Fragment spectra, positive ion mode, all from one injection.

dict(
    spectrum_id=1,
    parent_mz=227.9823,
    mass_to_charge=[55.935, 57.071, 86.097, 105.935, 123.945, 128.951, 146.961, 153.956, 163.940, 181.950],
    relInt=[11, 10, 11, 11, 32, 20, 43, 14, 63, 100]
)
Likely inorganic or metal-containing ion. Estimated probability 0.80. Retention time: 205 s.

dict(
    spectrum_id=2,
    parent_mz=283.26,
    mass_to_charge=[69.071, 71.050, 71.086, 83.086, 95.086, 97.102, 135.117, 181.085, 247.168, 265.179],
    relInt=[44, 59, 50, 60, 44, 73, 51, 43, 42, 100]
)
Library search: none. No formula scored well. By mass alone: 83.086 C6H11+, 71.086 C5H11+, 71.050 C4H7O+, 69.071 C5H9+. Retention time: 205 s.

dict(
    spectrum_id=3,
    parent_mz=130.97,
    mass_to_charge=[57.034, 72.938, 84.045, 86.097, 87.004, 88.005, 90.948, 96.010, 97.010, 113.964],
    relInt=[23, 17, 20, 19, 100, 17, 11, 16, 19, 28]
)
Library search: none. No formula scored well. Retention time: 215 s.

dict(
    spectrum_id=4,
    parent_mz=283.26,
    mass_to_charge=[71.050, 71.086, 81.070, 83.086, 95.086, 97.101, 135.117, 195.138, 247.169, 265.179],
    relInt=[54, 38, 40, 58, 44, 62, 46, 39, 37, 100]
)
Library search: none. No formula scored well. By mass alone: 83.086 C6H11+, 81.070 C6H9+, 71.086 C5H11+, 71.050 C4H7O+. Retention time: 235 s.

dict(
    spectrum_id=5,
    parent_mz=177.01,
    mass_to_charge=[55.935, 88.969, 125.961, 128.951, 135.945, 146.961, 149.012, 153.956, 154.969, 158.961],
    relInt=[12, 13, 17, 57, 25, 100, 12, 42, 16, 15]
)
Likely inorganic or metal-containing ion. Estimated probability 0.80. Retention time: 264 s.

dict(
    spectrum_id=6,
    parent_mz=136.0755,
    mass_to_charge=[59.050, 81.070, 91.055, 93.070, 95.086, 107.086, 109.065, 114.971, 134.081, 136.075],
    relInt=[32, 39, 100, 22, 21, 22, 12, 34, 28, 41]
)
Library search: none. No formula scored well. By mass alone: 109.065 C7H9O+, 93.070 C7H9+, 91.055 C7H7+, 81.070 C6H9+, 59.050 C3H7O+. Commonly read as 91.055 (benzyl or tropylium), though other structures fit. Retention time: 274 s.

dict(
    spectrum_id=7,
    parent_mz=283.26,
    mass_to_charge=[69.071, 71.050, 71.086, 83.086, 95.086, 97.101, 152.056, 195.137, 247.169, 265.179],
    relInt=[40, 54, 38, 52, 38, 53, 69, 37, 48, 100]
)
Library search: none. No formula scored well. By mass alone: 83.086 C6H11+, 71.086 C5H11+, 71.050 C4H7O+, 69.071 C5H9+. Retention time: 301 s.

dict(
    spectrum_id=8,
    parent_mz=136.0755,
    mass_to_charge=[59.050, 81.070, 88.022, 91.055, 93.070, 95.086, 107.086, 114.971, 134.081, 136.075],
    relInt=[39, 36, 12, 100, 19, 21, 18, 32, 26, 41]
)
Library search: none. No formula scored well. By mass alone: 93.070 C7H9+, 91.055 C7H7+, 81.070 C6H9+, 59.050 C3H7O+. Commonly read as 91.055 (benzyl or tropylium), though other structures fit. Retention time: 327 s.

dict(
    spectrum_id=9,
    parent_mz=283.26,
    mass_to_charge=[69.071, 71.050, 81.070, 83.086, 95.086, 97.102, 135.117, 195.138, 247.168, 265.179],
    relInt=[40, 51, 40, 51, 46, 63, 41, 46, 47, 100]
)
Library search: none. No formula scored well. By mass alone: 83.086 C6H11+, 81.070 C6H9+, 71.050 C4H7O+, 69.071 C5H9+. Retention time: 335 s.

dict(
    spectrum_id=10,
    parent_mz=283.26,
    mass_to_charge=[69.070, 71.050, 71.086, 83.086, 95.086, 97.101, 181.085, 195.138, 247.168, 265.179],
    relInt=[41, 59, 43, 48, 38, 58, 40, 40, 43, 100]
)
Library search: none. No formula scored well. By mass alone: 83.086 C6H11+, 71.086 C5H11+, 71.050 C4H7O+, 69.070 C5H9+. Retention time: 370 s.

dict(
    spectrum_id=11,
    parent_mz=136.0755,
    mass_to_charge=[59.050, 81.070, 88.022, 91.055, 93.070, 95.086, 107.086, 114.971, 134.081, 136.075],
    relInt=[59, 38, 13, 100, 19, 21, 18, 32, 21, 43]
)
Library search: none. No formula scored well. By mass alone: 93.070 C7H9+, 91.055 C7H7+, 81.070 C6H9+, 59.050 C3H7O+. Commonly read as 91.055 (benzyl or tropylium), though other structures fit. Retention time: 376 s.

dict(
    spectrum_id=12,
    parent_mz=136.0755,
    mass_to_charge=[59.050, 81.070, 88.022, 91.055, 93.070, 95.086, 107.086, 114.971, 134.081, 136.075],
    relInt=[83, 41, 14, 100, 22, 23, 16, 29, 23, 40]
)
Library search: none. No formula scored well. By mass alone: 93.070 C7H9+, 91.055 C7H7+, 81.070 C6H9+, 59.050 C3H7O+. Commonly read as 91.055 (benzyl or tropylium), though other structures fit. Retention time: 421 s.

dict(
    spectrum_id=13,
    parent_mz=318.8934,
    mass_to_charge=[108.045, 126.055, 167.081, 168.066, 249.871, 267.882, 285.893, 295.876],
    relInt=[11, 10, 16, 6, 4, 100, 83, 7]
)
Likely inorganic or metal-containing ion. Estimated probability 0.80. Retention time: 444 s.

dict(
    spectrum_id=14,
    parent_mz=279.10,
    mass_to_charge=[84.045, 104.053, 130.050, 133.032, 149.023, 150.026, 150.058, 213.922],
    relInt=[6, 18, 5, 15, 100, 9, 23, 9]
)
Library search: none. No formula scored well. By mass alone: 130.050 C5H8NO3+, 84.045 C4H6NO+. Retention time: 448 s.

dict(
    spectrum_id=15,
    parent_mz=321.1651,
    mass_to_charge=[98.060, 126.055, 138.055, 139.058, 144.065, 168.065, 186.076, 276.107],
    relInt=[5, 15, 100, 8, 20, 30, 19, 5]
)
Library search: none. No formula scored well. By mass alone: 126.055 C6H8NO2+, 98.060 C5H8NO+. Retention time: 454 s.

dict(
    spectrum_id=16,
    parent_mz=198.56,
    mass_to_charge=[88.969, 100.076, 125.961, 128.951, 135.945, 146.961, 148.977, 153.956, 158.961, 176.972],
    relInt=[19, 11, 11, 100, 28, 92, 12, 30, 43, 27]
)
Likely inorganic or metal-containing ion. Estimated probability 0.80. Retention time: 457 s.

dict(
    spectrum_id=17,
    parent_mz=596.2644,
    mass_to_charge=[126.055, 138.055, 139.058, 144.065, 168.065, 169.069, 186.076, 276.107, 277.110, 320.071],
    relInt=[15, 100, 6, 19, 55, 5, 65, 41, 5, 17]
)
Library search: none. No formula scored well. By mass alone: 144.065 C6H10NO3+, 126.055 C6H8NO2+. Retention time: 457 s.

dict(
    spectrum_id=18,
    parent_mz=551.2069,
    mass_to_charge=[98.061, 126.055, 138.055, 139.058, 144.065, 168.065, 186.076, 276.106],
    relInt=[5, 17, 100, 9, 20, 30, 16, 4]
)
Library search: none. No formula scored well. By mass alone: 144.065 C6H10NO3+, 126.055 C6H8NO2+. Retention time: 458 s.

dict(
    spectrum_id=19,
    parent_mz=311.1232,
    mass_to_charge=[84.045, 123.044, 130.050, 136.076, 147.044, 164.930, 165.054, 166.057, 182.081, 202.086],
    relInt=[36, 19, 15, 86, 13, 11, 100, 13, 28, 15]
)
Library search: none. No formula scored well. By mass alone: 130.050 C5H8NO3+, 123.044 C7H7O2+, 84.045 C4H6NO+. Commonly read as 84.045 (glutamate or glutamine fragment), though other structures fit. Retention time: 479 s.

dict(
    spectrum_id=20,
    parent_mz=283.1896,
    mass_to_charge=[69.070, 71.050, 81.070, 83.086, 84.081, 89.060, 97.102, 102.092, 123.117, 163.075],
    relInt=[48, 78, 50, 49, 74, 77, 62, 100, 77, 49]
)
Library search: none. No formula scored well. By mass alone: 123.117 C9H15+, 102.092 C5H12NO+, 97.102 C7H13+, 89.060 C4H9O2+, 84.081 C5H10N+, 83.086 C6H11+, 81.070 C6H9+, 71.050 C4H7O+, 69.070 C5H9+. Commonly read as 89.060 (polyethylene glycol unit), 84.081 (lysine or pipecolate immonium), though other structures fit. Retention time: 499 s.

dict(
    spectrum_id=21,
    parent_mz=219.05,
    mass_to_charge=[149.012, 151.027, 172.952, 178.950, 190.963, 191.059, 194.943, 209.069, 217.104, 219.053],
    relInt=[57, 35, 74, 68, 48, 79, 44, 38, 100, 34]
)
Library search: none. No formula scored well. Retention time: 521 s.

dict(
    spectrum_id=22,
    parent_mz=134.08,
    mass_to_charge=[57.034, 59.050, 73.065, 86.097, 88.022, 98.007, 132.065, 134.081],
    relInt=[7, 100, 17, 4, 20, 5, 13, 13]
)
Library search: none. No formula scored well. By mass alone: 132.065 C5H10NO3+, 73.065 C4H9O+, 59.050 C3H7O+, 57.034 C3H5O+. Retention time: 535 s.

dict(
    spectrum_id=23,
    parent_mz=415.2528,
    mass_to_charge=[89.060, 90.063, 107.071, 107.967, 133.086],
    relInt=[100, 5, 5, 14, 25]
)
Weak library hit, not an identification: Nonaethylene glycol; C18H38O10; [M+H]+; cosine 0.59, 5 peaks. No formula scored well. By mass alone: 107.071 C4H11O3+, 89.060 C4H9O2+. Commonly read as 89.060 (polyethylene glycol unit), though other structures fit. Retention time: 557 s.

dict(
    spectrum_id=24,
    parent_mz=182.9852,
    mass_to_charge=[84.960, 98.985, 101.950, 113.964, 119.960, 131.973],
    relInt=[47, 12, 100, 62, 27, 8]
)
Likely inorganic or metal-containing ion. Estimated probability 0.80. Retention time: 559 s.

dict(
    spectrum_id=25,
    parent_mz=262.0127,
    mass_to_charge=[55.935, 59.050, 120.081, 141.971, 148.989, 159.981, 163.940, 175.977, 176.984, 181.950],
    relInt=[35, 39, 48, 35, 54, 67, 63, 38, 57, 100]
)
Likely inorganic or metal-containing ion. Estimated probability 0.80. Retention time: 572 s.

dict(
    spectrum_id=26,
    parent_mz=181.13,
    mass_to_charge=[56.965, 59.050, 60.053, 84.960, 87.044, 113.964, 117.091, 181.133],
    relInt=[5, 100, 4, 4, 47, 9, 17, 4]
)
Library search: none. No formula scored well. By mass alone: 59.050 C3H7O+. Retention time: 583 s.

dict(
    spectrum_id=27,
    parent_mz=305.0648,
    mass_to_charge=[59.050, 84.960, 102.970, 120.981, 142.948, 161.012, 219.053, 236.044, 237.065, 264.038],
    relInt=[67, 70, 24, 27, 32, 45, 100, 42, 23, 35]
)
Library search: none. No formula scored well. By mass alone: 59.050 C3H7O+. Retention time: 586 s.

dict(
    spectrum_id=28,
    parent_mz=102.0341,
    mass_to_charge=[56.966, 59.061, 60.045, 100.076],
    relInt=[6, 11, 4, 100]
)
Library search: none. No formula scored well. Retention time: 608 s.

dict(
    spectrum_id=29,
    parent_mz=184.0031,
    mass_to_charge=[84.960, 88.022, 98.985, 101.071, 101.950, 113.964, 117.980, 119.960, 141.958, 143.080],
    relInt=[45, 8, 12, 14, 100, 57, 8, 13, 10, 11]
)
Likely inorganic or metal-containing ion. Estimated probability 0.80. Retention time: 608 s.

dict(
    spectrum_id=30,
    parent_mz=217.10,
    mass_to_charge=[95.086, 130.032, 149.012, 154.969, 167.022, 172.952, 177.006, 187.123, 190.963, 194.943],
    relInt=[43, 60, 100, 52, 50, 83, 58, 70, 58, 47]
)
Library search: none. No formula scored well. By mass alone: 95.086 C7H11+. Retention time: 619 s.

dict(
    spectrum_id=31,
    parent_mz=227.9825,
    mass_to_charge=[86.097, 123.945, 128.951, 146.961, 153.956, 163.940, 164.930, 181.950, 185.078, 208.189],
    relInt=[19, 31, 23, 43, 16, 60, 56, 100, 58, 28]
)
Likely inorganic or metal-containing ion. Estimated probability 0.65. Retention time: 620 s.

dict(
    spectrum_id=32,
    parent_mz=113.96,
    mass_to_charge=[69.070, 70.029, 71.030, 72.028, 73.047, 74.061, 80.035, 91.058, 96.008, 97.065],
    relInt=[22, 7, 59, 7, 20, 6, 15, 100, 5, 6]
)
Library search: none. No formula scored well. Retention time: 621 s.

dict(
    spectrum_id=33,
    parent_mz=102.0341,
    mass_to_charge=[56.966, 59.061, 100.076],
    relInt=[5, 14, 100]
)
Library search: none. No formula scored well. Retention time: 630 s.

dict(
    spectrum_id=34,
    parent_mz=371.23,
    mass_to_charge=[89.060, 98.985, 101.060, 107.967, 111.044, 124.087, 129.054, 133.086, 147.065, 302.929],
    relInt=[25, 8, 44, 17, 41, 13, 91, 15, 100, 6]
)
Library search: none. No formula scored well. By mass alone: 124.087 C6H10N3+, 111.044 C6H7O2+, 101.060 C5H9O2+, 89.060 C4H9O2+. Commonly read as 89.060 (polyethylene glycol unit), though other structures fit. Retention time: 632 s.

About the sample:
Source: Nostoc punctiforme
Mass spectrometer: Q Exactive
Preparation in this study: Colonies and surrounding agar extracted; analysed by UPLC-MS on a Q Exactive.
Medium: BG110 agar (no nitrogen)
Strain: ATCC 29133 (PCC 73102)
Genotype: wild type
Extract: colony and surrounding agar
Title: Nostoc punctiforme ATCC 29133
MassIVE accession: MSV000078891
